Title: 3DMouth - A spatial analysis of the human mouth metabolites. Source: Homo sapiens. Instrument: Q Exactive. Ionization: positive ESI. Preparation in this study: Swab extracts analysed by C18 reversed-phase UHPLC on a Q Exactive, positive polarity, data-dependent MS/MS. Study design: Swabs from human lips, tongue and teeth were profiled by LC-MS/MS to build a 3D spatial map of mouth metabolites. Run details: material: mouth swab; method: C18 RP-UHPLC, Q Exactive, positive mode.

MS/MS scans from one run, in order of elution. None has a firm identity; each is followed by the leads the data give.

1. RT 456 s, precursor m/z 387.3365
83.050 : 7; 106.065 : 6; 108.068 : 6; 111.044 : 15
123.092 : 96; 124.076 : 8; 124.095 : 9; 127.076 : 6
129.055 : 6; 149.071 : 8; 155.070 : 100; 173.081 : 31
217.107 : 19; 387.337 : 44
Ion C25H43N2O+, likely [M+H]+ of C25H42N2O; structure open. Much of the strong signal is not assigned to this ion.

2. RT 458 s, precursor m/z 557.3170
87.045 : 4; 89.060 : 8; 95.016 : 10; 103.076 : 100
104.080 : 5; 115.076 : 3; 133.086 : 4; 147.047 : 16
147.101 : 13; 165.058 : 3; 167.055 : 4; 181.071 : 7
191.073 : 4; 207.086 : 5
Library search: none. Formula candidates: C29H49O8S+ 0.21. By mass alone: 89.060 C4H9O2+.

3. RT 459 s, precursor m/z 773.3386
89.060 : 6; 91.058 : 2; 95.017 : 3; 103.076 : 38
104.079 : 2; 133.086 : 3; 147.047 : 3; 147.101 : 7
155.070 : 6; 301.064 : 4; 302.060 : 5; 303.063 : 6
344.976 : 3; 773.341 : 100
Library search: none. No formula scored well. By mass alone: 89.060 C4H9O2+.

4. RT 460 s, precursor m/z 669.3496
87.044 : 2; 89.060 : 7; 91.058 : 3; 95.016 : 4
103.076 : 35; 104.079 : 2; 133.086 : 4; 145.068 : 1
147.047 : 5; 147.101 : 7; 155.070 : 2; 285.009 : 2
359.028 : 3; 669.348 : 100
Tentative composition C29H58KO14+. Estimated probability 0.66.
Ranked candidates for C29H58O14 [M+K]+: COCCOCCOCCOCCOCCOCCOCCOCCOCCOCCOCCOCC(=O)OC(C)(C)C, p=7% | C=COCCOCCOCCOCCOCCOCCOCCOCCOCCOCCOCCOCCOCCOC, p=7% | COCCOCCOCCOCCOCCOCCOCCOCCOCCOCCOCCOCCOC(=O)C(C)C, p=3% | none of these, p=83%
Peaks: 87.044 C4H7O2+ | 89.060 C4H9O2+ | 103.076 C5H11O2+ | 133.086 C6H13O3+ | 147.101 C7H15O3+ | 669.348 C29H58KO14+ precursor

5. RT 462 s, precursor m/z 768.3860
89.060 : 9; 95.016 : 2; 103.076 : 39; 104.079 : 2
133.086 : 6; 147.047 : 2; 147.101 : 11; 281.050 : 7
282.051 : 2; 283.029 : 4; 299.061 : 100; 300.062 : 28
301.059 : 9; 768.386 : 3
Likely siloxane background ion. Estimated probability 0.95.

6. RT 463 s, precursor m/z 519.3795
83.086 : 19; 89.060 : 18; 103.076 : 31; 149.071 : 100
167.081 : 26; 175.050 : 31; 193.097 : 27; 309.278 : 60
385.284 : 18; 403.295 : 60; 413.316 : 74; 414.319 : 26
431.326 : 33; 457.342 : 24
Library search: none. Formula candidates: C30H51N2O5+ 0.25. By mass alone: 89.060 C4H9O2+, 83.086 C6H11+.

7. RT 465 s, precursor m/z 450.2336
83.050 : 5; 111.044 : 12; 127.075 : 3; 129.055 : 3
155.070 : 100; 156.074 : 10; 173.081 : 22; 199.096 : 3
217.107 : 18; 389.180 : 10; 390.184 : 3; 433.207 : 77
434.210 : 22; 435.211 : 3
Likely 1,4,7,14,17,20-hexaoxacyclohexacosane-8,13,21,26-tetrone, O=C1CCCCC(=O)OCCOCCOC(=O)CCCCC(=O)OCCOCCO1 (C20H32O10, [M+NH4]+). Class: Carboxylic acids and derivatives. Estimated probability 0.74.
Ranked candidates for C20H32O10 [M+NH4]+: 1,4,7,14,17,20-hexaoxacyclohexacosane-8,13,21,26-tetrone, O=C1CCCCC(=O)OCCOCCOC(=O)CCCCC(=O)OCCOCCO1, p=74% | none of these, p=26%
Peaks: 83.050 C5H7O+ | 111.044 C6H7O2+ | 217.107 C10H17O5+ | 389.180 C18H29O9+ loss of C2H7NO | 433.207 C20H33O10+ loss of NH3

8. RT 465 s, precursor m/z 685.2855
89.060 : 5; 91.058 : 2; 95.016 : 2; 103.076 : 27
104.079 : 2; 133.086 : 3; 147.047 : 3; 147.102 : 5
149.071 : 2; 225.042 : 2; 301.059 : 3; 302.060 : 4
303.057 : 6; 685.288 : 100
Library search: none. No formula scored well. By mass alone: 89.060 C4H9O2+.

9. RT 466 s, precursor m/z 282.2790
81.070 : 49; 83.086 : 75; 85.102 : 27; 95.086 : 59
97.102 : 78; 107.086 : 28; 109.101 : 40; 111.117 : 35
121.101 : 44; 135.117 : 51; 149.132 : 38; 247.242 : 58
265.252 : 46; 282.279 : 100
Tentatively the lipid FA 18:1 amide (C18H35NO, [M+H]+). Estimated probability 0.52.
Peaks: 81.070 C6H9+ | 83.086 C6H11+ | 85.102 C6H13+ | 95.086 C7H11+ | 97.102 C7H13+ | 107.086 C8H11+ | 109.101 C8H13+ | 111.117 C8H15+ | 121.101 C9H13+ | 135.117 C10H15+ | 149.132 C11H17+ | 247.242 C18H31+ loss of H2O + NH3 | 265.252 C18H33O+ loss of NH3 | 282.279 C18H36NO+ precursor

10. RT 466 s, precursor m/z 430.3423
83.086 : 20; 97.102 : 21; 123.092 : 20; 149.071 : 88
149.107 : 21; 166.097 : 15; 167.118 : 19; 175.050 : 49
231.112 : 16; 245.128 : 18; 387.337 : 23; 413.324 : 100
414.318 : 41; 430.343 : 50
Ion C26H44N3O2+, likely [M+H]+ of C26H43N3O2; structure open. Estimated probability 0.77.
Peaks: 83.086 C6H11+ | 97.102 C7H13+ | 123.092 C7H11N2+ | 149.071 C8H9N2O+ | 149.107 C9H13N2+ | 166.097 C8H12N3O+ | 167.118 C9H15N2O+ | 175.050 C9H7N2O2+ | 231.112 C13H15N2O2+ | 245.128 C14H17N2O2+ | 387.337 C25H43N2O+ loss of HNCO | 430.343 C26H44N3O2+ precursor

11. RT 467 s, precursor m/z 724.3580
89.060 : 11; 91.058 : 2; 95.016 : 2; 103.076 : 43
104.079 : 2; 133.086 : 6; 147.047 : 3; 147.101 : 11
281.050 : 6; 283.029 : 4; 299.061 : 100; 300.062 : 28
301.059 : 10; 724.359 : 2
Likely siloxane background ion. Estimated probability 0.95.

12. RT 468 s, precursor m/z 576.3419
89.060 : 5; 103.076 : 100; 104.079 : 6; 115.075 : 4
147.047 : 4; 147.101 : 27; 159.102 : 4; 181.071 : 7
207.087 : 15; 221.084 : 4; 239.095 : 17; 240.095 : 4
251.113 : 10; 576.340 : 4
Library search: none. Formula candidates: C28H50NO11+ 0.24. By mass alone: 89.060 C4H9O2+.

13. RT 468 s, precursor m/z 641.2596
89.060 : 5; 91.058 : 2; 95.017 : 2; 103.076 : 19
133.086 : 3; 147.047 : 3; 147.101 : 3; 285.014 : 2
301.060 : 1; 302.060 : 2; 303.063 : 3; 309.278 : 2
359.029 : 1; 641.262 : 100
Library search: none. No formula scored well. By mass alone: 89.060 C4H9O2+.

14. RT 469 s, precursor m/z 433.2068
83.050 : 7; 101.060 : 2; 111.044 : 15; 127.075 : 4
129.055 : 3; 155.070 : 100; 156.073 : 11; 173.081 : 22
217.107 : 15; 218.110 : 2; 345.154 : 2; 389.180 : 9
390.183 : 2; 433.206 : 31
Tentatively 1,4,7,14,17,20-hexaoxacyclohexacosane-8,13,21,26-tetrone, O=C1CCCCC(=O)OCCOCCOC(=O)CCCCC(=O)OCCOCCO1 (C20H32O10, [M+H]+). Class: Carboxylic acids and derivatives. Estimated probability 0.67.
Ranked candidates for C20H32O10 [M+H]+: 1,4,7,14,17,20-hexaoxacyclohexacosane-8,13,21,26-tetrone, O=C1CCCCC(=O)OCCOCCOC(=O)CCCCC(=O)OCCOCCO1, p=67% | none of these, p=33%
Peaks: 83.050 C5H7O+ | 111.044 C6H7O2+ | 127.075 C7H11O2+ | 217.107 C10H17O5+ | 389.180 C18H29O9+ loss of C2H4O | 433.206 C20H33O10+ precursor

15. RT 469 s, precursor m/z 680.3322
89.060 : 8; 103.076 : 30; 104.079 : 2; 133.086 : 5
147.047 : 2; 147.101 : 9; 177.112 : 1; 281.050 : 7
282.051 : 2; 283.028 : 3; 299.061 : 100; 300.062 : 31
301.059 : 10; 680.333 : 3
Likely siloxane background ion. Estimated probability 0.95.

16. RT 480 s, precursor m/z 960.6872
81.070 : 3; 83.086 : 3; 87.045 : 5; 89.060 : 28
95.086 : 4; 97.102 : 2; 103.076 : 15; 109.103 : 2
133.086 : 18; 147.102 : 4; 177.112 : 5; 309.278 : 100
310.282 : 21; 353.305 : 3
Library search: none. No formula scored well. By mass alone: 89.060 C4H9O2+, 87.045 C4H7O2+.

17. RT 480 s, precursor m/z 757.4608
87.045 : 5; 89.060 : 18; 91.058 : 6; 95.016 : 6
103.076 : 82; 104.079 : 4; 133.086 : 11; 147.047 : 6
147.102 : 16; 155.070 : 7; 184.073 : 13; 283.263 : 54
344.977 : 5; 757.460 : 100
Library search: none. No formula scored well. By mass alone: 89.060 C4H9O2+, 87.045 C4H7O2+.

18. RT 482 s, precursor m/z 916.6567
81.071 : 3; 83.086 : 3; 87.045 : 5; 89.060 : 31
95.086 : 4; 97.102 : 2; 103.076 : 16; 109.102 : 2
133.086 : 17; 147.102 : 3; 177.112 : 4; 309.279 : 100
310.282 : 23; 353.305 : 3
Likely CCCCCCCCC=CCCCCCCCC(=O)OCCOCCOCCOCCOCCOCCOCCOCCOCCOCCOCCOCCOCCOCCO or a close isomer (C46H90O16, [M+NH4]+). Estimated probability 0.73.
Ranked candidates for C46H90O16 [M+NH4]+: CCCCCCCCC=CCCCCCCCC(=O)OCCOCCOCCOCCOCCOCCOCCOCCOCCOCCOCCOCCOCCOCCO, p=73% | none of these, p=27%
Peaks: 87.045 C4H7O2+ | 89.060 C4H9O2+ | 103.076 C5H11O2+ | 133.086 C6H13O3+ | 177.112 C8H17O4+ | 309.279 C20H37O2+

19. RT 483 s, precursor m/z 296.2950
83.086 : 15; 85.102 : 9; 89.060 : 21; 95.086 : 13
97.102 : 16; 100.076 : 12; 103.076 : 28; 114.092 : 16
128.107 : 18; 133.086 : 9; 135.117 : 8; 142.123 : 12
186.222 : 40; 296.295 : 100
Ion C19H38NO+, likely [M+H]+ of C19H37NO; structure open. Estimated probability 0.83.
Peaks: 83.086 C6H11+ | 85.102 C6H13+ | 95.086 C7H11+ | 97.102 C7H13+ | 100.076 C5H10NO+ | 114.092 C6H12NO+ | 128.107 C7H14NO+ | 135.117 C10H15+ | 142.123 C8H16NO+ | 186.222 C12H28N+ | 296.295 C19H38NO+ precursor

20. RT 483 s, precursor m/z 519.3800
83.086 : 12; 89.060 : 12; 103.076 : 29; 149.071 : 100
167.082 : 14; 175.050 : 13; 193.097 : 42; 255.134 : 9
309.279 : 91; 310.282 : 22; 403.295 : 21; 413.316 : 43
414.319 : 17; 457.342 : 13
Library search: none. Formula candidates: C30H51N2O5+ 0.38. By mass alone: 89.060 C4H9O2+, 83.086 C6H11+.

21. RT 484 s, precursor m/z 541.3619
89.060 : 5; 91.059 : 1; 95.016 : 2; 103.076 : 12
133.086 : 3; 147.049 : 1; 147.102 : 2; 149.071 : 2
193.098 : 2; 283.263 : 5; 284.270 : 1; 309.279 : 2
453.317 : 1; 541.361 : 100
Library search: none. No formula scored well. By mass alone: 89.060 C4H9O2+.

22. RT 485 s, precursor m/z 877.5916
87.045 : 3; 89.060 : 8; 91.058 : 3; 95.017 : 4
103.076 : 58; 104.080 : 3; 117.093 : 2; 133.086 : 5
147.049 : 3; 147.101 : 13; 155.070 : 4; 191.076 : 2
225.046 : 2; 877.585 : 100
Ion C44H86NaO15+, likely [M+Na]+ of C44H86O15; structure open. This ion alone may not settle the call. Estimated probability 0.77.
Peaks: 87.045 C4H7O2+ | 89.060 C4H9O2+ | 103.076 C5H11O2+ | 133.086 C6H13O3+ | 147.101 C7H15O3+ | 877.585 C44H86NaO15+ precursor

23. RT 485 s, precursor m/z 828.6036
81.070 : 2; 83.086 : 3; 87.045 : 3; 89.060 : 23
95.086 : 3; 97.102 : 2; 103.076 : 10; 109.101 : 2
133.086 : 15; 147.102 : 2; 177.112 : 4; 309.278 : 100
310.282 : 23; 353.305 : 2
[M+NH4]+ of C42H82O14; a weak lead is CCCCCCCCC=CCCCCCCCC(=O)OCCOCCOCCOCCOCCOCCOCCOCCOCCOCCOCCOCCO or something close to it. Estimated probability 0.68.
Ranked candidates for C42H82O14 [M+NH4]+: CCCCCCCCC=CCCCCCCCC(=O)OCCOCCOCCOCCOCCOCCOCCOCCOCCOCCOCCOCCO, p=68% | none of these, p=32%
Peaks: 89.060 C4H9O2+ | 103.076 C5H11O2+ | 133.086 C6H13O3+ | 177.112 C8H17O4+ | 309.278 C20H37O2+

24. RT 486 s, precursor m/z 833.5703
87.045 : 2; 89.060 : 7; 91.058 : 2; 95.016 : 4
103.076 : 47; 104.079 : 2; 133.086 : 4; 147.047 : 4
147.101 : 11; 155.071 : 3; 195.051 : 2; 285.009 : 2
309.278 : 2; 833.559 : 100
[M+Na]+ of C42H82O14; a weak lead is CCCCCCCCC=CCCCCCCCC(=O)OCCOCCOCCOCCOCCOCCOCCOCCOCCOCCOCCOCCO or something close to it. This ion alone may not settle the call. Estimated probability 0.56.
Peaks: 87.045 C4H7O2+ | 89.060 C4H9O2+ | 103.076 C5H11O2+ | 133.086 C6H13O3+ | 147.101 C7H15O3+ | 833.559 C42H82NaO14+ precursor

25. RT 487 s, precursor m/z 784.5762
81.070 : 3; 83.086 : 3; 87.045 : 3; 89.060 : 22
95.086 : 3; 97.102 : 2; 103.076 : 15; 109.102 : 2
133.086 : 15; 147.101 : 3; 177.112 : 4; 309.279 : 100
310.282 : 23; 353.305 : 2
Ion C40H82NO13+, likely [M+NH4]+ of C40H78O13; structure open. Estimated probability 0.80.
Ranked candidates for C40H78O13 [M+NH4]+: CCCCCCCCC=CCCCCCCCC(=O)OCCOCCOCCOCCOCCOCCOCCOCCOCCOCCOCCO (in silico), p=11% | none of these, p=89%
Peaks: 89.060 C4H9O2+ | 103.076 C5H11O2+ | 133.086 C6H13O3+ | 309.279 C20H37O2+

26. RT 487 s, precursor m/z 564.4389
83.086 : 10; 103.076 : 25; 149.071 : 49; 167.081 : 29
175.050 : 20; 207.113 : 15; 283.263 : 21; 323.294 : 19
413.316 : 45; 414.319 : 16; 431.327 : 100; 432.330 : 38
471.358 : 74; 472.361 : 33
Tentative composition C32H58N3O5+. This ion alone may not settle the call. Estimated probability 0.68.
Peaks: 83.086 C6H11+ | 103.076 C5H11O2+ | 149.071 C8H9N2O+ | 167.081 C8H11N2O2+ | 175.050 C9H7N2O2+ | 207.113 C11H15N2O2+ | 283.263 C18H35O2+ | 323.294 C21H39O2+ | 431.327 C26H43N2O3+ | 471.358 C29H47N2O3+ loss of C3H11NO2

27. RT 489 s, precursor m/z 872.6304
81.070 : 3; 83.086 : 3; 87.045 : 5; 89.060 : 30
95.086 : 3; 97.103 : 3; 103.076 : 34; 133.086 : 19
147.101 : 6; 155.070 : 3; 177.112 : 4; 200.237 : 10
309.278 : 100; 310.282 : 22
Ion C44H90NO15+, likely [M+NH4]+ of C44H86O15; structure open. Estimated probability 0.83.
Ranked candidates for C44H86O15 [M+NH4]+: CCCCCCCCC=CCCCCCCCC(=O)OCCOCCOCCOCCOCCOCCOCCOCCOCCOCCOCCOCCOCCO (in silico), p=21% | none of these, p=79%
Peaks: 87.045 C4H7O2+ | 89.060 C4H9O2+ | 103.076 C5H11O2+ | 133.086 C6H13O3+ | 147.101 C7H15O3+ | 177.112 C8H17O4+ | 200.237 C13H30N+ | 309.278 C20H37O2+

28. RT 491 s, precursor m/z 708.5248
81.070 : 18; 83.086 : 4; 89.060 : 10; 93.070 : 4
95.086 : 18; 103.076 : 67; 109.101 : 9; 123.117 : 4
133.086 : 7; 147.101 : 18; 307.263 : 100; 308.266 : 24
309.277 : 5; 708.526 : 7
Ion C37H74NO11+, likely [M+NH4]+ of C37H70O11; structure open. Estimated probability 0.86.
Ranked candidates for C37H70O11 [M+NH4]+: CCCCCC=CCC=CCCCCCCCC(=O)OCCOCCOCCOCCOCCOCCOCCOCCOCCOC (in silico), p=14% | none of these, p=86%
Peaks: 81.070 C6H9+ | 83.086 C6H11+ | 95.086 C7H11+ | 103.076 C5H11O2+ | 109.101 C8H13+ | 147.101 C7H15O3+ | 307.263 C20H35O2+ | 708.526 C37H74NO11+ precursor

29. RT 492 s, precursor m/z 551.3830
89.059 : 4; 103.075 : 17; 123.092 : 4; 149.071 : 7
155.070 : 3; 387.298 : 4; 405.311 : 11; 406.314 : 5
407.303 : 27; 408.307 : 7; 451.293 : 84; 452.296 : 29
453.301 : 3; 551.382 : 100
Tentative composition C32H52N2NaO4+. This ion alone may not settle the call. Estimated probability 0.71.
Peaks: 103.075 C5H11O2+ | 123.092 C7H11N2+ | 149.071 C8H9N2O+ | 387.298 C22H40N2NaO2+ | 407.303 C25H40N2NaO+ | 451.293 C26H40N2NaO3+ | 551.382 C32H52N2NaO4+ precursor
